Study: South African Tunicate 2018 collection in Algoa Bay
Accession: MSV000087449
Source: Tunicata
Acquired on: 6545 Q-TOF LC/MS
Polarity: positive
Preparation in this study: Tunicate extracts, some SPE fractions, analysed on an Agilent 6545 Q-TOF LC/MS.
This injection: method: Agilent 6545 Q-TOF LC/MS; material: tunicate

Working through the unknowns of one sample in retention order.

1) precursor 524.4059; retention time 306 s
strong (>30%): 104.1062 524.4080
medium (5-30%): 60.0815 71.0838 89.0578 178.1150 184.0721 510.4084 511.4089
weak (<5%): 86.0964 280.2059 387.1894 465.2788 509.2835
Tentatively the lipid LPC O-19:0 (C27H58NO6P, [M+H]+). This scan alone may not settle the call.
Assigned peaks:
- 524.4080 C27H59NO6P+ (precursor)
- 104.1062 C5H14NO+
- 86.0964 C5H12N+
- 60.0815 C3H10N+

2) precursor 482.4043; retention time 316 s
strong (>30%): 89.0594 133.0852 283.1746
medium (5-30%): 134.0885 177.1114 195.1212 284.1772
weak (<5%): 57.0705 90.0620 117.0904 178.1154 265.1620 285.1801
Likely formula C25H52O7 ([M+NH4]+, ion C25H56NO7+). Class: Organooxygen compounds.
Assigned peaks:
- 283.1746 C12H27O7+ (loss of C13H29N)
Chance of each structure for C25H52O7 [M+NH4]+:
- CCCCCCCCCCCCCOCCOCCOCCOCCOCCOCCO, p=27%
- CCCCCCCCCCCC(C)OCCOCCOCCOCCOCCOCCO (in silico), p=8%
- other, p=65%

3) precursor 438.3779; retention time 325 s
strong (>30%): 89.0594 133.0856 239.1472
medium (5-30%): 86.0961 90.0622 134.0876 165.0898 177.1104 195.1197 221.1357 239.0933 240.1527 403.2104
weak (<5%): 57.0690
Tentative composition C23H52NO6+. This scan alone may not settle the call.
Assigned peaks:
- 57.0690 C4H9+
Chance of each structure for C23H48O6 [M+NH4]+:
- 2-[2-[2-[2-(2-tridecoxyethoxy)ethoxy]ethoxy]ethoxy]ethanol, CCCCCCCCCCCCCOCCOCCOCCOCCOCCO, p=28%
- other, p=72%

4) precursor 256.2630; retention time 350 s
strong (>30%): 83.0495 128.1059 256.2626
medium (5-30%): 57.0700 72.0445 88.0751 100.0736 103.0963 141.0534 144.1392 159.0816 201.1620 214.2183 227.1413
Likely formula C16H33NO ([M+H]+, ion C16H34NO+). This scan alone may not settle the call.
Assigned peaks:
- 256.2626 C16H34NO+ (precursor)
- 144.1392 C8H18NO+ (loss of C8H16)
- 128.1059 C7H14NO+ (loss of C9H20)
- 88.0751 C4H10NO+ (loss of C12H24)
- 83.0495 C5H7O+ (loss of C11H27N)
- 72.0445 C3H6NO+ (loss of C13H28)
- 57.0700 C4H9+ (loss of C12H25NO)
Chance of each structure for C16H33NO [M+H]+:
- Palmitamide, CCCCCCCCCCCCCCCC(N)=O, p=27%
- 3-amino-2,4-dibutyl-2,4-diethylcyclobutan-1-ol, CCCCC1(CC)C(N)C(CC)(CCCC)C1O, p=3%
- other, p=70%

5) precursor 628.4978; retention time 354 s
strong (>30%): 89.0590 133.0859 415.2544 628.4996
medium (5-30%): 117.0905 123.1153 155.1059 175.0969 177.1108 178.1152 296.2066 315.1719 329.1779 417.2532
Likely formula C32H66O10 ([M+NH4]+, ion C32H70NO10+).
Assigned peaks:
- 628.4996 C32H70NO10+ (precursor)
- 415.2544 C18H39O10+
- 296.2066 C13H30NO6+
- 175.0969 C8H15O4+
- 155.1059 C9H15O2+
- 133.0859 C6H13O3+
- 117.0905 C6H13O2+
- 89.0590 C4H9O2+
Chance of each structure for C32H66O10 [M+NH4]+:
- CCCCCCCCCCCCCCOCCOCCOCCOCCOCCOCCOCCOCCOCCO, p=37%
- other, p=63%

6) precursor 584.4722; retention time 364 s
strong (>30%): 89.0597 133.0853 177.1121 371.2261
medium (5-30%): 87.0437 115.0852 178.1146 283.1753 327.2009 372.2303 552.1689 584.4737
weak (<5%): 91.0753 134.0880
Likely formula C30H62O9 ([M+NH4]+, ion C30H66NO9+).
Assigned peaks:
- 584.4737 C30H66NO9+ (precursor)
- 371.2261 C16H35O9+
- 327.2009 C14H31O8+
- 283.1753 C12H27O7+
- 177.1121 C8H17O4+
- 133.0853 C6H13O3+
- 91.0753 C4H11O2+
- 89.0597 C4H9O2+
- 87.0437 C4H7O2+
Chance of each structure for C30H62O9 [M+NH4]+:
- CCCCCCCCCCCCCCOCCOCCOCCOCCOCCOCCOCCOCCO, p=43%
- CCCCCCCCCCCCC(C)OCCOCCOCCOCCOCCOCCOCCOCCO (in silico), p=5%
- other, p=52%

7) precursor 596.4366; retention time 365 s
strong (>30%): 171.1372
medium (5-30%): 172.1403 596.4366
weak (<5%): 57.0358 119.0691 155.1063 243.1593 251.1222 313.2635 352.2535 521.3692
Tentative composition C30H62NO10+.
Assigned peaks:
- 596.4366 C30H62NO10+ (precursor)
- 243.1593 C13H23O4+
- 171.1372 C10H19O2+
Chance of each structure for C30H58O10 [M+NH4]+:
- CCCCCCCC(=O)OCCOCCOCCOCCOCCOCCOCCOC(=O)C(CC)CCCC, p=14%
- CCCCCCCC(=O)OCCOCCOCCOCCOCCOCCOCCOC(=O)CCCCCCC, p=4%
- other, p=82%

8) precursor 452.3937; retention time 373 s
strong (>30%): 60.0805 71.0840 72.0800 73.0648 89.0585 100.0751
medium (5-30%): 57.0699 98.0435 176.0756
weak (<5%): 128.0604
Tentative composition C24H54NO6+. This scan alone may not settle the call.
Assigned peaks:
- 73.0648 C4H9O+
- 57.0699 C4H9+

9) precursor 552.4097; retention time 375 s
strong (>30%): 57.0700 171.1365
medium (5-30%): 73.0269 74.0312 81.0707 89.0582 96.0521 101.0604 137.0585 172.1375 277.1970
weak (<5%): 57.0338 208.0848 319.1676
[M+NH4]+ of C28H54O9; a weak lead is CCCCCCCC(=O)OCCOCCOCCOCCOCCOCCOC(=O)CCCCCCC or something close to it. This scan alone may not settle the call.
Assigned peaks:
- 101.0604 C5H9O2+
- 81.0707 C6H9+
- 57.0700 C4H9+
- 57.0338 C3H5O+
Chance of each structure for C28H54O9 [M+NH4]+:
- CCCCCCCC(=O)OCCOCCOCCOCCOCCOCCOC(=O)CCCCCCC, p=38%
- CCCCCCCCCC(=O)OCCOCCOCCOCCOCCOCCOC(=O)CCCCC, p=27%
- CCCCCCCC(=O)OCCOCCOCCOCCOCCOCCOC(=O)C(CC)CCCC, p=5%
- other, p=30%

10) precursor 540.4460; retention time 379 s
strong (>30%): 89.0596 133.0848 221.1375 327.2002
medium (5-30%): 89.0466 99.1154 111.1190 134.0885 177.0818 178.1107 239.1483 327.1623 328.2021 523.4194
Tentative composition C28H62NO8+. Class: Organooxygen compounds.
Assigned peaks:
- 523.4194 C28H59O8+ (loss of NH3)
- 327.2002 C14H31O8+
- 239.1483 C10H23O6+

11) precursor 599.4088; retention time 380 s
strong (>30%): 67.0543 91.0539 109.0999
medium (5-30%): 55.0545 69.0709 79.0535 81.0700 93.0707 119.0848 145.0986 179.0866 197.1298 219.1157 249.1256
Tentative composition C33H60O7P+. This ion alone may not settle the call.
Assigned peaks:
- 249.1256 C11H22O4P+
- 219.1157 C17H15+
- 197.1298 C8H22O3P+
- 119.0848 C9H11+
- 93.0707 C7H9+
- 91.0539 C7H7+
- 81.0700 C6H9+
- 79.0535 C6H7+
- 67.0543 C5H7+
- 55.0545 C4H7+

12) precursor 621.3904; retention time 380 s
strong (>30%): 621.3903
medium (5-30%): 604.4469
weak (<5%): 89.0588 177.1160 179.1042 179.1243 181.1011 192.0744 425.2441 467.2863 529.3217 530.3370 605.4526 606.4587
Tentative composition C33H59NaO7P+. This ion alone may not settle the call.

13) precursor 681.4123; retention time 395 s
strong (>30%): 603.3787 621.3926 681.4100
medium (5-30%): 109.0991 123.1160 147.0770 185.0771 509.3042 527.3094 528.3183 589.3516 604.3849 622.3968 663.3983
[M+Na]+ of C42H58O6, probably Fucoxanthin, CC(=O)OC1CC(C)(C)C(=C=CC(C)=CC=CC(C)=CC=CC=C(C)C=CC=C(C)C(=O)CC23OC2(C)CC(O)CC3(C)C)C(C)(O)C1. Class: Prenol lipids. This scan alone may not settle the call.
Assigned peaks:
- 681.4100 C42H58NaO6+ (precursor)
- 663.3983 C42H56NaO5+ (loss of H2O)
- 604.3849 C40H53NaO3+•
- 603.3787 C40H52NaO3+ (loss of C2H6O3)
- 528.3183 C33H45NaO4+•
- 147.0770 C8H12NaO+
- 123.1160 C9H15+
Chance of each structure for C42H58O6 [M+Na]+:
- Fucoxanthin, CC(=O)OC1CC(C)(C)C(=C=CC(C)=CC=CC(C)=CC=CC=C(C)C=CC=C(C)C(=O)CC23OC2(C)CC(O)CC3(C)C)C(C)(O)C1, p=75%
- CC(=O)OC1CC(C)(C)C2(C=CC(C)=CC=CC(C)=CC=CC=C(C)C=CC=C(C)C(=O)CC34OC3(C)CC(O)CC4(C)C)OC2(C)C1, p=3%
- other, p=22%

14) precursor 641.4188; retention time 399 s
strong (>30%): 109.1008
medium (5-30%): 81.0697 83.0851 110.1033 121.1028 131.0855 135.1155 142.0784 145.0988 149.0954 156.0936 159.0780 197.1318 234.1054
Tentatively Fucoxanthin, CC(=O)OC1CC(C)(C)C(=C=CC(C)=CC=CC(C)=CC=CC=C(C)C=CC=C(C)C(=O)CC23OC2(C)CC(O)CC3(C)C)C(C)(O)C1 (C42H58O6, [M+H-H2O]+).
Assigned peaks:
- 197.1318 C15H17+
- 149.0954 C10H13O+
- 142.0784 C11H10+•
- 131.0855 C10H11+
- 109.1008 C8H13+
- 83.0851 C6H11+
- 81.0697 C6H9+
Chance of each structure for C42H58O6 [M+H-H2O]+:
- Fucoxanthin, CC(=O)OC1CC(C)(C)C(=C=CC(C)=CC=CC(C)=CC=CC=C(C)C=CC=C(C)C(=O)CC23OC2(C)CC(O)CC3(C)C)C(C)(O)C1, p=57%
- other, p=43%

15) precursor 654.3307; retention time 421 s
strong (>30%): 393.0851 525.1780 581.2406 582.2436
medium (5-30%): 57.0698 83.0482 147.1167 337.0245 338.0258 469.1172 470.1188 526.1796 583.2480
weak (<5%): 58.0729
Likely formula C33H50O8P2 ([M+NH4]+, ion C33H54NO8P2+).
Assigned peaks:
- 581.2406 C29H43O8P2+ (loss of C4H11N)
- 525.1780 C25H35O8P2+ (loss of C8H19N)
- 469.1172 C21H27O8P2+ (loss of C12H27N)
- 393.0851 C15H23O8P2+
- 147.1167 C11H15+
- 83.0482 C5H7O+
- 57.0698 C4H9+
Chance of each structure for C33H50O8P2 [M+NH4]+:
- CC(C)(C)c1ccc(OP2(=O)OCC3(CO2)COP(=O)(Oc2ccc(C(C)(C)C)cc2C(C)(C)C)OC3)c(C(C)(C)C)c1, p=46%
- other, p=54%

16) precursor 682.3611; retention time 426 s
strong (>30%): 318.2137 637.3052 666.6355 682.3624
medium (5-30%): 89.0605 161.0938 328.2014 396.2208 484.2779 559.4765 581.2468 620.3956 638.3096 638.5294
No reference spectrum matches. No formula scored well. Neutral losses: C2H7N to 637.3052. By mass alone: 89.0605 C4H9O2+. Possible markers: 89.0605 (polyethylene glycol unit).

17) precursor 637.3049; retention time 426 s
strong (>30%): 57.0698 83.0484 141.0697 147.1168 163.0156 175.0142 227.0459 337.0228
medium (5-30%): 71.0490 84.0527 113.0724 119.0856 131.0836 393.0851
[M+Na]+ of C23H46N6O13; a weak lead is Neomycin, NCC1OC(OC2C(CO)OC(OC3C(O)C(N)CC(N)C3OC3OC(CN)C(O)C(O)C3N)C2O)C(N)C(O)C1O or something close to it. This scan alone may not settle the call.
Assigned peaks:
- 147.1168 C11H15+
- 141.0697 C11H9+
- 119.0856 C9H11+
- 83.0484 C5H7O+
- 71.0490 C4H7O+
- 57.0698 C4H9+
Chance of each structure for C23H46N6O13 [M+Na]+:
- Neomycin, NCC1OC(OC2C(CO)OC(OC3C(O)C(N)CC(N)C3OC3OC(CN)C(O)C(O)C3N)C2O)C(N)C(O)C1O, p=51%
- NCC1OC(OC2C(CO)OC(OC3C(O)C(N)CC(N)C3OC3OC(CN)C(O)C(O)C3N)C2O)C(N)(O)CC1O, p=4%
- other, p=45%

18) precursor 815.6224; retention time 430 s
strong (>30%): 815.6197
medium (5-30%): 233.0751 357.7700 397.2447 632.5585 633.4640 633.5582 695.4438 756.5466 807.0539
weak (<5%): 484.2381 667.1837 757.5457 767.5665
Tentative composition C43H89N2NaO8P+. This ion alone may not settle the call.
Assigned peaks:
- 815.6197 C43H89N2NaO8P+ (precursor)
- 757.5457 C39H79N2NaO8P+ (loss of C4H10)
- 756.5466 C40H80NNaO8P+ (loss of C3H9N)

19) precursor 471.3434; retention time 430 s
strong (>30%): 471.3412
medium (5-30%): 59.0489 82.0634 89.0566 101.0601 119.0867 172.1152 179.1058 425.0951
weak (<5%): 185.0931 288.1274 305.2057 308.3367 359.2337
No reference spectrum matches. No formula scored well. By mass alone: 101.0601 C5H9O2+, 59.0489 C3H7O+.

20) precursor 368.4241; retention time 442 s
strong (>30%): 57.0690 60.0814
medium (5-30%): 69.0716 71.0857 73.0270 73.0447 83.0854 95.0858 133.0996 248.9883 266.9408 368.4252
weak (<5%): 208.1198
[M]+ of C25H54N; a weak lead is docosyl(trimethyl)azanium, CCCCCCCCCCCCCCCCCCCCCC[N+](C)(C)C or something close to it. Class: Organonitrogen compounds.
Assigned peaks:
- 368.4252 C25H54N+ (precursor)
- 83.0854 C6H11+
- 71.0857 C5H11+
- 60.0814 C3H10N+
- 57.0690 C4H9+
Chance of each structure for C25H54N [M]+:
- docosyl(trimethyl)azanium, CCCCCCCCCCCCCCCCCCCCCC[N+](C)(C)C, p=38%
- other, p=62%

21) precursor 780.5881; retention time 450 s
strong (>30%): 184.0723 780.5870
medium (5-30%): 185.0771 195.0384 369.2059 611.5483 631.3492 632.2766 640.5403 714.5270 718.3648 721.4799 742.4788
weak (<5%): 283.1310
Tentative composition C45H83NO7P+.
Assigned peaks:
- 780.5870 C45H83NO7P+ (precursor)
- 640.5403 C38H75NO4P+ (loss of C7H8O3)
- 369.2059 C23H29O4+
- 283.1310 C11H24O6P+
- 184.0723 C5H15NO4P+

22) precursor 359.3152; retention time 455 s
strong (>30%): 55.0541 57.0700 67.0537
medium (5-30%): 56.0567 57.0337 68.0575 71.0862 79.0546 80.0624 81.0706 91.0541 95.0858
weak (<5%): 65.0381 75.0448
Tentatively the lipid MG 18:0 (C21H42O4, [M+H]+).
Assigned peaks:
- 95.0858 C7H11+
- 91.0541 C7H7+
- 81.0706 C6H9+
- 79.0546 C6H7+
- 71.0862 C5H11+
- 67.0537 C5H7+
- 57.0700 C4H9+
- 57.0337 C3H5O+
- 55.0541 C4H7+

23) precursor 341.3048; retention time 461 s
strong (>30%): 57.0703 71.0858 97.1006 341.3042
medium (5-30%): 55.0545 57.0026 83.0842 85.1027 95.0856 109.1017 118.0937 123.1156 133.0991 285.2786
Tentatively the lipid MG 18:0 (C21H42O4, [M+H-H2O]+).
Assigned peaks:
- 341.3042 C21H41O3+ (precursor)
- 285.2786 C18H37O2+ (loss of C3H4O)
- 109.1017 C8H13+
- 97.1006 C7H13+
- 95.0856 C7H11+
- 71.0858 C5H11+
- 57.0703 C4H9+
- 55.0545 C4H7+

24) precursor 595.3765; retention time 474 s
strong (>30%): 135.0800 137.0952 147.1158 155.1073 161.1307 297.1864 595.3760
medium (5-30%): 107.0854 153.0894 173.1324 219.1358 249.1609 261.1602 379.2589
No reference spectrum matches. No formula scored well. By mass alone: 173.1324 C13H17+, 155.1073 C9H15O2+, 107.0854 C8H11+.

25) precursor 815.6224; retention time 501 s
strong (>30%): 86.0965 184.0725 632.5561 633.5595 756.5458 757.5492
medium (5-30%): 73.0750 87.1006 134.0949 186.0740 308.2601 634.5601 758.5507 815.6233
Tentative composition C43H89N2NaO8P+. This ion alone may not settle the call.
Assigned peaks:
- 815.6233 C43H89N2NaO8P+ (precursor)
- 757.5492 C39H79N2NaO8P+ (loss of C4H10)
- 186.0740 C6H13NNaO4+
- 134.0949 C7H13NNa+
- 86.0965 C5H12N+
- 73.0750 C3H9N2+

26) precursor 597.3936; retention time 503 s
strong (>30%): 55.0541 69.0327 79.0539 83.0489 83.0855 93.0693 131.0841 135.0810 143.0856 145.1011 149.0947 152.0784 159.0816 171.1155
Tentative composition C40H53O4+.
Assigned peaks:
- 145.1011 C11H13+
- 143.0856 C11H11+
- 135.0810 C9H11O+
- 93.0693 C7H9+
- 83.0855 C6H11+
- 83.0489 C5H7O+
- 79.0539 C6H7+
- 69.0327 C4H5O+
- 55.0541 C4H7+
Chance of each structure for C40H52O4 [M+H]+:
- Astaxanthin, CC(C=CC=C(C)C=CC1=C(C)C(=O)C(O)CC1(C)C)=CC=CC=C(C)C=CC=C(C)C=CC1=C(C)C(=O)C(O)CC1(C)C, p=30%
- Amarouciaxanthin B, CC(C#CC1=C(C)CC(O)CC1(C)C)=CC=CC(C)=CC=CC=C(C)C=CC=C(C)C(=O)CC1(O)C(C)=CC(=O)CC1(C)C, p=4%
- other, p=66%

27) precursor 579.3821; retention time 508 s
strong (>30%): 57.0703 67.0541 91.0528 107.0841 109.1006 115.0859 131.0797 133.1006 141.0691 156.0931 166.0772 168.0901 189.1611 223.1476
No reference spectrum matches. No formula scored well. By mass alone: 141.0691 C11H9+, 133.1006 C10H13+, 115.0859 C5H11N2O+, 109.1006 C8H13+, 67.0541 C5H7+, 57.0703 C4H9+.

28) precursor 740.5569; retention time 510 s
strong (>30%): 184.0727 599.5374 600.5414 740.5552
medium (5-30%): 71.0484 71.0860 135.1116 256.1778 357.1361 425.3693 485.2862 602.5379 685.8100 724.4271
Tentative composition C42H79NO7P+. Class: Glycerophospholipids.
Assigned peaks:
- 740.5552 C42H79NO7P+ (precursor)
- 599.5374 C40H71O3+ (loss of C2H8NO4P)
- 184.0727 C5H15NO4P+
- 71.0860 C5H11+
- 71.0484 C4H7O+

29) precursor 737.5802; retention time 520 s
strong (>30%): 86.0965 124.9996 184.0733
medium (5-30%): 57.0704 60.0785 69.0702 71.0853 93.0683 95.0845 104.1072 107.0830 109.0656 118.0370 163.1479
Tentative composition C39H82N2O8P+. Class: Glycerophospholipids.
Assigned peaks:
- 184.0733 C5H15NO4P+
- 163.1479 C12H19+
- 124.9996 C2H6O4P+
- 109.0656 C7H9O+
- 104.1072 C5H14NO+
- 95.0845 C7H11+
- 86.0965 C5H12N+
- 71.0853 C5H11+
- 69.0702 C5H9+
- 57.0704 C4H9+
